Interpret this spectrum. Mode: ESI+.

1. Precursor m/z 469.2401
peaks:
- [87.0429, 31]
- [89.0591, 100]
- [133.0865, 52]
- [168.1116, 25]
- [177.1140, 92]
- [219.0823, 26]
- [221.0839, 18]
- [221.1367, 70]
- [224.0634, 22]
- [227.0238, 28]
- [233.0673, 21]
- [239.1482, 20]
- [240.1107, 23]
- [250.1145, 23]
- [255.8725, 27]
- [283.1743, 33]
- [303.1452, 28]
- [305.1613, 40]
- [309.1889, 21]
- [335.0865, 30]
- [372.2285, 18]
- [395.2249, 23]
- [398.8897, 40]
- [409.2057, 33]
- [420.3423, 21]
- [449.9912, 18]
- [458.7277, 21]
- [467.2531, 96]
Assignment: Tentative composition C22H38NaO9+. The call may need more than this one scan. tR 223 s.
Peak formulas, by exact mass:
- 395.2249 C18H35O9+
- 309.1889 C14H29O7+
- 305.1613 C14H25O7+
- 283.1743 C12H27O7+
- 239.1482 C10H23O6+
- 233.0673 C9H13O7+
- 221.1367 C10H21O5+
- 177.1140 C8H17O4+
- 133.0865 C6H13O3+
- 89.0591 C4H9O2+
- 87.0429 C4H7O2+

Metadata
Source: Homo sapiens
Mass spectrometer: maXis
Material: facial skin swab
Method: C18 reverse phase, ESI positive, maXis
Extract: ethanol-water 1:1
Clinical group: healthy
Dataset: Shiseido skin samples
Accession: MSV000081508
